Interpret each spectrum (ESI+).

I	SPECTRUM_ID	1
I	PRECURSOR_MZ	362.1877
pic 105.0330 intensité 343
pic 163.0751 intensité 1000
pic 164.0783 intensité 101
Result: Tentatively Di(propylene glycol) dibenzoate, CC(COCC(C)OC(=O)c1ccccc1)OC(=O)c1ccccc1 or a related isomer (C20H22O5, [M+NH4]+). What was isolated is the M+2 isotope of that ion. (p = 0.56). Retention time: 6.0 min.

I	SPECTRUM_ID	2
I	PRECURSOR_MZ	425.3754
pic 97.9679 intensité 60
pic 99.0534 intensité 123 C4H7N2O+
pic 116.1105 intensité 66
pic 116.9625 intensité 72
pic 135.1153 intensité 60 C10H15+
pic 138.0896 intensité 57 C8H12NO+
pic 146.9995 intensité 57
pic 157.0712 intensité 60
pic 159.0007 intensité 69
pic 160.1384 intensité 66
pic 212.1746 intensité 84
pic 251.8967 intensité 69
pic 259.0530 intensité 75
pic 265.1427 intensité 60
pic 273.2421 intensité 60 C16H33O3+
pic 289.2043 intensité 66
pic 293.2077 intensité 63
pic 322.3101 intensité 1000 C21H40NO+
pic 323.3142 intensité 323
pic 333.2444 intensité 60
pic 360.0054 intensité 69
pic 365.1335 intensité 120
pic 378.1508 intensité 63
pic 385.3411 intensité 69 C22H45N2O3+
pic 387.3615 intensité 66
pic 409.2344 intensité 87
pic 423.4489 intensité 60
pic 425.3757 intensité 207 C25H49N2O3+ precursor
Result: Best ion formula, uncertain: C25H49N2O3+. (p = 0.57). Retention time: 5.9 min.
Candidates, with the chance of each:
  CCCCCCCCC=CCCCCCCCC(=O)NCCC[N+](C)(C)CC(=O)[O-] as [M+H]+, p=0.41
  CCCCCCCCC=CCCCCCCCC(=O)NCCC[N+](C)(C)CC(=O)O as [M]+, p=0.07
  none of these, p=0.52

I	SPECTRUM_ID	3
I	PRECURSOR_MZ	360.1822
pic 105.0326 intensité 279 C7H5O+
pic 163.0746 intensité 1000 C10H11O2+
pic 164.0776 intensité 134
Result: Likely Di(propylene glycol) dibenzoate, CC(COCC(C)OC(=O)c1ccccc1)OC(=O)c1ccccc1 or a close isomer (C20H22O5, [M+NH4]+). (p = 0.82). Retention time: 6.0 min.
Candidates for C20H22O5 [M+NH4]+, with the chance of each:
  Di(propylene glycol) dibenzoate, CC(COCC(C)OC(=O)c1ccccc1)OC(=O)c1ccccc1, p=0.31
  2-(2-benzoyloxypropoxy)propyl benzoate, CC(COC(=O)c1ccccc1)OCC(C)OC(=O)c1ccccc1, p=0.14
  2-(1-benzoyloxypropan-2-yloxy)propyl benzoate, CC(COC(=O)c1ccccc1)OC(C)COC(=O)c1ccccc1, p=0.06
  3-(3-benzoyloxypropoxy)propyl benzoate, O=C(OCCCOCCCOC(=O)c1ccccc1)c1ccccc1, p=0.04
  none of these, p=0.45

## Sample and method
Organism: Homo sapiens
Mass spectrometer: maXis
Preparation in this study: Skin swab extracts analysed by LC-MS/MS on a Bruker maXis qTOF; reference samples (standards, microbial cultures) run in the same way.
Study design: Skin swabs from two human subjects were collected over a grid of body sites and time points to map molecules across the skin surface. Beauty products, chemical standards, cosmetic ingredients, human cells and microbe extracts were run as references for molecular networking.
Run details: material: skin swab
Dataset: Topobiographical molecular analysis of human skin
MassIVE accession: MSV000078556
